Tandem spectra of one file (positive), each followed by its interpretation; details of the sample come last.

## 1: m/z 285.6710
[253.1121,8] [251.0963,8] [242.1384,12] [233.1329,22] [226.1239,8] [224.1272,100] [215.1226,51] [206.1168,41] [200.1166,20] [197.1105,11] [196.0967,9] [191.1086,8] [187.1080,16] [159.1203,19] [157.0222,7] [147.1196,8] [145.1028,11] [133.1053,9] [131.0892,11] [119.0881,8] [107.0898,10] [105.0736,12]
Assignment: Not annotated. Observed at 308 s.

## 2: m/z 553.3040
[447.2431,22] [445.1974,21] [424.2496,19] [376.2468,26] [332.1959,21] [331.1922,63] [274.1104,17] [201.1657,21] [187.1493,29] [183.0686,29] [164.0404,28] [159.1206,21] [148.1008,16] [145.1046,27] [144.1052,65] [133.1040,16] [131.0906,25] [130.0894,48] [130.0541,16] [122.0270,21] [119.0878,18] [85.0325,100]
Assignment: No annotation. Observed at 313 s.

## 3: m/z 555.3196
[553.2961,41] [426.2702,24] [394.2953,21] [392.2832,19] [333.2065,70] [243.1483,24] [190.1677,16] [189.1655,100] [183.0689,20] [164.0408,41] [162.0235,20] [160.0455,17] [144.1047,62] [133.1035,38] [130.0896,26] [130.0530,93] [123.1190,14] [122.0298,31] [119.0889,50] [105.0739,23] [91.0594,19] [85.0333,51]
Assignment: Unknown. Observed at 319 s.

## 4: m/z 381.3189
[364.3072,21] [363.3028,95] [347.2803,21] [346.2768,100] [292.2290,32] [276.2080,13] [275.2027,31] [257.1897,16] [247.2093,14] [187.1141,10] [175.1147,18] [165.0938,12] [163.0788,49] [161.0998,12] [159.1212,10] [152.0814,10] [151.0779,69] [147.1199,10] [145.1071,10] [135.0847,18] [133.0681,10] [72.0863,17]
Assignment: No confident match or formula. Observed at 320 s.

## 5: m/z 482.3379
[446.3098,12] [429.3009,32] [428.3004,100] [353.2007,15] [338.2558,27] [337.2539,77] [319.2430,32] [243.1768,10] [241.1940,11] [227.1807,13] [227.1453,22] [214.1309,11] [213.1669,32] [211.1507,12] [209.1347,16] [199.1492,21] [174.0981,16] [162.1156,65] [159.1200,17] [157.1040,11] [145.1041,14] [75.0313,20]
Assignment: Tentatively CSCCNC(=O)CCC(C)C1CCC2C3C(O)CC4CC(O)CCC4(C)C3CC(O)C12C (C27H47NO4S, [M+H]+). Likely class: Steroids and steroid derivatives. Observed at 339 s.
Chance of each structure for C27H47NO4S [M+H]+: CSCCNC(=O)CCC(C)C1CCC2C3C(O)CC4CC(O)CCC4(C)C3CC(O)C12C (0.51) | CSCCNC(=O)CCC(C)C1CCC2C3C(O)C(O)C4CC(O)CCC4(C)C3CCC12C (0.09) | not listed (0.40)
Assigned peaks: 446.3098 = C27H44NO2S+ loss of 2 H2O | 428.3004 = C27H42NOS+ loss of 3 H2O | 337.2539 = C24H33O+ loss of C3H15NO3S | 319.2430 = C24H31+ loss of C3H17NO4S | 243.1768 = C17H23O+ | 227.1807 = C17H23+ | 227.1453 = C16H19O+ | 211.1507 = C16H19+ | 209.1347 = C16H17+ | 199.1492 = C15H19+ | 159.1200 = C9H19S+ | 145.1041 = C8H17S+

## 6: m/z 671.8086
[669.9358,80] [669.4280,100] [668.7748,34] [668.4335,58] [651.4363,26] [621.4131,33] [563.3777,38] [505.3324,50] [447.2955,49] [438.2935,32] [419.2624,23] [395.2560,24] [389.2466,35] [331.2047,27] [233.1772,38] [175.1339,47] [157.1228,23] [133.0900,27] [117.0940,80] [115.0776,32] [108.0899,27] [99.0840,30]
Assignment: No annotation. Observed at 577 s.

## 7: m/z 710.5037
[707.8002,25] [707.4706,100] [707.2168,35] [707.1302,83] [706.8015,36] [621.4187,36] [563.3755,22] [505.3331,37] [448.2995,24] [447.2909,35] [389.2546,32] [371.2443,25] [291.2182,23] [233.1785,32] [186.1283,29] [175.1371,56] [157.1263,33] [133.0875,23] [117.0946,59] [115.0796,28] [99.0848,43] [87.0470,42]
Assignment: Unknown. Observed at 598 s.

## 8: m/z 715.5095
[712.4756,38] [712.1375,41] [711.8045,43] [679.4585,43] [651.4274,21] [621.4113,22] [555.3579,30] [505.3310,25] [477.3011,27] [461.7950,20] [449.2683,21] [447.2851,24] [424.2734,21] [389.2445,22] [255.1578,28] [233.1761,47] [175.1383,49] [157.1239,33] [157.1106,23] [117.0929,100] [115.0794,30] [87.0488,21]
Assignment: No annotation. Observed at 610 s.

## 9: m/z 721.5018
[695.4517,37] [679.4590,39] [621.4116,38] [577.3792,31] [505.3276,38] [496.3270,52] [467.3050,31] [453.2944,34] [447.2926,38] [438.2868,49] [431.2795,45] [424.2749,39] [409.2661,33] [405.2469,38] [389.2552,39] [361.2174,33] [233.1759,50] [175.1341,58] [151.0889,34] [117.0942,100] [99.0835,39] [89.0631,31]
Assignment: Losses from the precursor: C3H6 to 679.4590. Observed at 623 s.

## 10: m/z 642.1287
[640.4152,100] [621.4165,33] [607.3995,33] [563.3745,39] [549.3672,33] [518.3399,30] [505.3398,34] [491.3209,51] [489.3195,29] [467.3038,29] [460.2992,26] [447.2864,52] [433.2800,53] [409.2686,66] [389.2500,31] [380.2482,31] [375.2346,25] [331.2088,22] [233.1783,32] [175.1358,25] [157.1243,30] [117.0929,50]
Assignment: No confident match or formula. Observed at 627 s.

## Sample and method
Organism or sample type: Mus musculus
Acquired on: impact
Method: LC-MS C18 positive ESI, maXis Impact
Treatment: uninfected control
Latitude and longitude as deposited: 32.84 N, 117.26 W
Extract: 50% methanol
Health: healthy
Material: feces
Infection phase: pre
Time: day 0 post-infection
